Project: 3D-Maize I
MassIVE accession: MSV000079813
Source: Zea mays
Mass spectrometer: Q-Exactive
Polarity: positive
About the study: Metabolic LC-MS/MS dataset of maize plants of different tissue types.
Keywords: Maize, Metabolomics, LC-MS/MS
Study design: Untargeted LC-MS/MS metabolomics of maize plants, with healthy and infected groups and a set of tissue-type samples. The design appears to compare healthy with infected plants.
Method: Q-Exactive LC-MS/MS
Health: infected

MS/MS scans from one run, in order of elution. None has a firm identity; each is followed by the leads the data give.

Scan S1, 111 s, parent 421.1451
{m=243.0688 i=2, m=242.0656 i=16 C10H12NO6+, m=226.0602 i=2, m=225.0588 i=15, m=224.0552 i=100 C10H10NO5+, m=197.0637 i=8, m=196.0603 i=67 C9H10NO4+, m=182.0403 i=2, m=181.0368 i=14 C8H7NO4+•, m=179.0575 i=3, m=168.0655 i=2, m=166.0135 i=1, m=165.0419 i=1, m=164.0341 i=2, m=153.0542 i=6 C8H9O3+, m=153.0421 i=1, m=152.0707 i=1, m=137.0471 i=6, m=136.0392 i=1, m=125.0598 i=1, m=123.0442 i=2, m=110.0365 i=1, m=85.0289 i=2}
Result: [M+NH4]+ of C16H21NO11; probably COc1ccc2c(c1OC)OC(OC1OC(CO)C(O)C(O)C1O)C(=O)N2O or a near isomer. Confidence 0.72.
Ranked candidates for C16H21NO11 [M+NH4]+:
- 0.72 COc1ccc2c(c1OC)OC(OC1OC(CO)C(O)C(O)C1O)C(=O)N2O
- 0.28 not listed

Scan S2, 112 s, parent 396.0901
{m=396.0901 i=19 C15H19NNaO10+ (precursor), m=380.0913 i=1, m=379.0880 i=5, m=234.0376 i=1, m=232.0506 i=4, m=231.0474 i=40 C7H12NaO7+, m=216.0276 i=3, m=204.0558 i=2, m=203.0526 i=17 C6H12NaO6+, m=188.0312 i=1, m=186.0455 i=7, m=185.0421 i=100 C6H10NaO5+, m=177.0547 i=3, m=169.0474 i=4, m=161.0445 i=3, m=157.0468 i=1, m=141.0524 i=2, m=128.0444 i=1, m=113.0210 i=2, m=97.0266 i=1, m=95.0106 i=2, m=85.0287 i=1}
Result: [M+Na]+ of C15H19NO10; probably DIMBOA + O-Hex, COc1ccc2c(c1)OC(OC1OC(CO)C(O)C(O)C1O)C(=O)N2O or a near isomer. Confidence 0.85.
Ranked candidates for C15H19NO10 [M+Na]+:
- 0.85 DIMBOA + O-Hex, COc1ccc2c(c1)OC(OC1OC(CO)C(O)C(O)C1O)C(=O)N2O
- 0.15 not listed

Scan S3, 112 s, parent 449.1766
{m=434.2152 i=1, m=433.2065 i=13, m=389.1854 i=1, m=288.0582 i=10, m=287.0549 i=47 C15H11O6+, m=243.0728 i=2, m=242.0656 i=20 C10H12NO6+, m=225.0629 i=14 C10H11NO5+•, m=225.0383 i=1, m=224.0553 i=100 C10H10NO5+, m=224.0348 i=5, m=224.0248 i=4, m=217.1085 i=2, m=209.0835 i=3, m=197.0638 i=6, m=196.0605 i=53 C9H10NO4+, m=181.0394 i=11, m=173.0833 i=4, m=166.0500 i=6 C8H8NO3+, m=164.0359 i=1, m=155.0701 i=11 C8H11O3+, m=153.0566 i=6, m=138.0556 i=4 C7H8NO2+, m=137.0487 i=4, m=136.0406 i=1}
Result: Tentative composition C18H29N2O11+. Confidence 0.68.

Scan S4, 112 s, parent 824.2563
{m=447.3461 i=1, m=243.0689 i=7, m=242.0656 i=55 C10H12NO6+, m=226.0607 i=1, m=225.0588 i=14, m=224.0552 i=100 C10H10NO5+, m=197.0637 i=6, m=196.0603 i=61 C9H10NO4+, m=181.0368 i=10 C8H7NO4+•, m=168.0653 i=1, m=164.0341 i=2, m=153.0544 i=5 C8H9O3+, m=137.0472 i=3}
Result: C32H46N3O22+; most likely C16H21NO11 as [2M+NH4]+. No structure assigned. This ion alone may not settle the call. Confidence 0.87.

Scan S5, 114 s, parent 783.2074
{m=427.1026 i=10, m=426.1005 i=48, m=412.1368 i=6 C20H23NNaO7+, m=412.0800 i=2, m=411.1254 i=52, m=410.1056 i=62, m=409.1070 i=2, m=396.0966 i=2, m=382.1062 i=1, m=381.0989 i=20, m=380.0951 i=100 C15H19NNaO9+, m=380.0500 i=5, m=312.0431 i=2, m=300.0427 i=1, m=248.0526 i=12 C10H11NNaO5+, m=231.0477 i=17, m=224.0590 i=5, m=218.0458 i=12 C11H8NO4+, m=203.0523 i=7, m=196.0635 i=4, m=194.0471 i=3, m=191.0580 i=6 C11H8N2Na+, m=186.0477 i=3, m=185.0421 i=39 C6H10NaO5+, m=167.0555 i=1, m=166.0519 i=5, m=85.0295 i=1}
Result: Tentative composition C31H40N2NaO20+. This ion alone may not settle the call. Confidence 0.67.

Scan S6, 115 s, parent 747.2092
{m=447.3463 i=1, m=213.0585 i=4, m=212.0553 i=35 C9H10NO5+, m=196.0617 i=2, m=195.0482 i=11, m=194.0448 i=100 C9H8NO4+, m=178.0498 i=5 C9H8NO3+, m=167.0533 i=8, m=166.0499 i=91 C8H8NO3+, m=138.0549 i=4 C7H8NO2+, m=123.0442 i=3, m=122.0602 i=3, m=110.0603 i=5 C6H8NO+, m=95.0496 i=3, m=85.0290 i=2}
Result: Tentative composition C30H39N2O20+. Confidence 0.88.
Ranked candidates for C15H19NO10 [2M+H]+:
- 0.30 DIMBOA + O-Hex, COc1ccc2c(c1)OC(OC1OC(CO)C(O)C(O)C1O)C(=O)N2O
- 0.70 not listed

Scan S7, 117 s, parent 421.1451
{m=243.0692 i=2, m=242.0656 i=17 C10H12NO6+, m=226.0604 i=2, m=225.0589 i=15, m=224.0552 i=100 C10H10NO5+, m=197.0638 i=8, m=196.0604 i=66 C9H10NO4+, m=182.0402 i=1, m=181.0368 i=14 C8H7NO4+•, m=179.0574 i=2, m=168.0655 i=2, m=166.0134 i=1, m=165.0421 i=1, m=164.0342 i=2, m=153.0543 i=6 C8H9O3+, m=153.0423 i=1, m=152.0706 i=1, m=137.0471 i=6, m=136.0394 i=1, m=125.0598 i=2, m=123.0443 i=2, m=85.0289 i=2}
Result: [M+NH4]+ of C16H21NO11; probably COc1ccc2c(c1OC)OC(OC1OC(CO)C(O)C(O)C1O)C(=O)N2O or a near isomer. Confidence 0.72.
Ranked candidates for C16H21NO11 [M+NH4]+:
- 0.72 COc1ccc2c(c1OC)OC(OC1OC(CO)C(O)C(O)C1O)C(=O)N2O
- 0.28 not listed

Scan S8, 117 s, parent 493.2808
{m=493.2806 i=100 C28H37N4O4+ (precursor), m=476.2540 i=4 C28H34N3O4+, m=465.2571 i=3, m=464.2542 i=8 C27H34N3O4+, m=450.2383 i=6 C26H32N3O4+, m=419.1961 i=3 C25H27N2O4+, m=322.1431 i=6, m=275.1751 i=2 C16H23N2O2+, m=266.0891 i=8, m=265.0856 i=36, m=253.0861 i=3 C16H13O3+, m=252.0735 i=3, m=251.0700 i=16, m=229.2021 i=12 C11H25N4O+, m=214.1912 i=7 C11H24N3O+, m=212.1757 i=5 C11H22N3O+, m=204.1018 i=3 C12H14NO2+, m=169.1334 i=3 C9H17N2O+, m=156.1217 i=2, m=155.1178 i=24 C8H15N2O+, m=147.0440 i=4 C9H7O2+, m=129.1387 i=7 C7H17N2+, m=120.0576 i=6 C8H8O+•, m=119.0493 i=10 C8H7O+, m=112.1123 i=8 C7H14N+, m=100.0760 i=8 C5H10NO+, m=98.0968 i=11 C6H12N+, m=84.0813 i=4 C5H10N+}
Result: [M+H]+ of C28H36N4O4; a weak lead is O=C1CC2NCCCNCCCCN(CCCN1)C(=O)C1c3c(cccc32)OC1c1ccc(O)cc1 or something close to it. Confidence 0.51.
Ranked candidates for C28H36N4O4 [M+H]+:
- 0.27 O=C1C2c3cc(ccc3OC2c2ccc(O)cc2)C2CC(O)=NCCCN1CCCCNCCCN2
- 0.15 O=C1CC2NCCCNCCCCN(CCCN1)C(=O)C=Cc1ccc(O)c(c1)Oc1ccc2cc1
- 0.14 O=C1CC2NCCCNCCCCN(CCCN1)C(=O)C1c3c(cccc32)OC1c1ccc(O)cc1
- 0.44 not listed

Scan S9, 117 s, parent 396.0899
{m=396.0900 i=13 C15H19NNaO10+ (precursor), m=380.0894 i=1, m=379.0871 i=5, m=232.0511 i=4, m=231.0474 i=43 C7H12NaO7+, m=216.0271 i=3, m=204.0560 i=2, m=203.0525 i=20 C6H12NaO6+, m=188.0320 i=2, m=187.0234 i=1, m=186.0454 i=8, m=185.0420 i=100 C6H10NaO5+, m=177.0549 i=2, m=169.0472 i=3, m=161.0448 i=4 C6H9O5+, m=157.0474 i=1, m=141.0521 i=2, m=132.0444 i=5 C8H6NO+, m=127.0378 i=1, m=125.0210 i=1, m=113.0214 i=2, m=97.0270 i=2, m=96.0185 i=1, m=95.0109 i=2, m=85.0288 i=1}
Result: [M+Na]+ of C15H19NO10; probably DIMBOA + O-Hex, COc1ccc2c(c1)OC(OC1OC(CO)C(O)C(O)C1O)C(=O)N2O or a near isomer. Confidence 0.85.
Ranked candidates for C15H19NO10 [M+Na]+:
- 0.85 DIMBOA + O-Hex, COc1ccc2c(c1)OC(OC1OC(CO)C(O)C(O)C1O)C(=O)N2O
- 0.15 not listed

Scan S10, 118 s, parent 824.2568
{m=447.3466 i=1, m=243.0690 i=7, m=242.0657 i=51 C10H12NO6+, m=226.0607 i=1, m=225.0589 i=14, m=224.0552 i=100 C10H10NO5+, m=197.0638 i=7, m=196.0604 i=61 C9H10NO4+, m=182.0401 i=1, m=181.0368 i=11 C8H7NO4+•, m=179.0575 i=1, m=168.0656 i=2, m=164.0342 i=1, m=153.0544 i=5 C8H9O3+, m=137.0471 i=3}
Result: C32H46N3O22+; most likely C16H21NO11 as [2M+NH4]+. No structure assigned. This ion alone may not settle the call. Confidence 0.88.

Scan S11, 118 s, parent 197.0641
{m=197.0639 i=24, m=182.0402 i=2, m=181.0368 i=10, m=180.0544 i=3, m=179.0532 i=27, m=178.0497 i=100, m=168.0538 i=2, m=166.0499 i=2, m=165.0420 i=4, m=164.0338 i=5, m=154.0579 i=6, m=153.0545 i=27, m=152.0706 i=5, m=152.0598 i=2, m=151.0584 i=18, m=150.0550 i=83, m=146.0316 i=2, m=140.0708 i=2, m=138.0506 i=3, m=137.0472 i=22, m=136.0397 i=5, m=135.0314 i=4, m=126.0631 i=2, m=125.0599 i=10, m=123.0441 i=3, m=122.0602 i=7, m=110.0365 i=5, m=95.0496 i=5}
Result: Tentatively 2-Hydroxy-7-methoxy-2H-1,4-benzoxazin-3(4H)-one, COc1ccc2c(c1)OC(O)C(=O)N2 (C9H9NO4, [M+H]+). What was isolated is the M+1 isotope of that ion. Confidence 0.51.

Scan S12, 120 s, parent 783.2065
{m=427.1046 i=8, m=426.1004 i=36, m=412.1153 i=1, m=411.1092 i=17, m=410.1057 i=83, m=409.1042 i=2, m=396.0883 i=2, m=382.1007 i=2, m=381.0984 i=22, m=380.0950 i=100 C15H19NNaO9+, m=249.0558 i=1, m=248.0529 i=15 C10H11NNaO5+, m=231.0472 i=14, m=218.0423 i=10 C9H9NNaO4+, m=203.0526 i=7, m=194.0449 i=2, m=191.0554 i=5 C7H11O6+, m=186.0455 i=2, m=185.0421 i=34 C6H10NaO5+, m=166.0494 i=2}
Result: Tentative composition C31H40N2NaO20+. This ion alone may not settle the call. Confidence 0.71.

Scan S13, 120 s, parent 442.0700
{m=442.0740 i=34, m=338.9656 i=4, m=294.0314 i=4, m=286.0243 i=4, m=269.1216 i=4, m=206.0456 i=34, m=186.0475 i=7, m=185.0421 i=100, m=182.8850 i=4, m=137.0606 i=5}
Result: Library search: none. Candidate ion formulas, none certain: C20H16N3O7S+ (81% of fragment height).

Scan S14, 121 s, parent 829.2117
{m=428.1081 i=2, m=427.1037 i=21, m=426.1004 i=100, m=409.0973 i=3, m=246.0371 i=4 C10H9NNaO5+, m=232.0510 i=3, m=231.0474 i=36, m=218.0418 i=3, m=217.0347 i=1, m=203.0525 i=15, m=202.0477 i=1, m=192.0587 i=1, m=191.0552 i=14 C7H11O6+, m=190.0471 i=2, m=186.0456 i=5, m=185.0420 i=61 C6H10NaO5+, m=169.0473 i=2, m=141.0520 i=1, m=127.0368 i=1, m=97.0265 i=1, m=96.0184 i=1}
Result: Tentative composition C32H42N2NaO22+. Confidence 0.54.

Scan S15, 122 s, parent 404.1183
{m=242.0656 i=5 C10H12NO6+, m=226.0720 i=5 C10H12NO5+, m=225.0589 i=16, m=224.0553 i=100 C10H10NO5+, m=209.0640 i=2, m=208.0603 i=37 C10H10NO4+, m=197.0639 i=9, m=196.0604 i=79 C9H10NO4+, m=195.0525 i=2, m=182.0404 i=2, m=181.0369 i=22 C8H7NO4+•, m=180.0654 i=4, m=180.0292 i=3, m=179.0576 i=6, m=178.0498 i=3, m=168.0654 i=5 C8H10NO3+, m=166.0133 i=3, m=165.0422 i=2, m=164.0341 i=3, m=153.0546 i=11 C8H9O3+, m=153.0421 i=2, m=152.0705 i=2, m=137.0471 i=14 C7H7NO2+•, m=136.0393 i=3, m=125.0599 i=4, m=123.0442 i=4, m=110.0365 i=3, m=85.0289 i=2}
Result: [M+H]+ of C16H21NO11; a weak lead is COc1ccc2c(c1OC)OC(OC1OC(CO)C(O)C(O)C1O)C(=O)N2O or something close to it. Confidence 0.58.
Ranked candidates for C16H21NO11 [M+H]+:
- 0.58 COc1ccc2c(c1OC)OC(OC1OC(CO)C(O)C(O)C1O)C(=O)N2O
- 0.03 COc1cc2c(cc1OC)N(O)C(=O)C(OC1OC(CO)C(O)C(O)C1O)O2 (in silico)
- 0.39 not listed
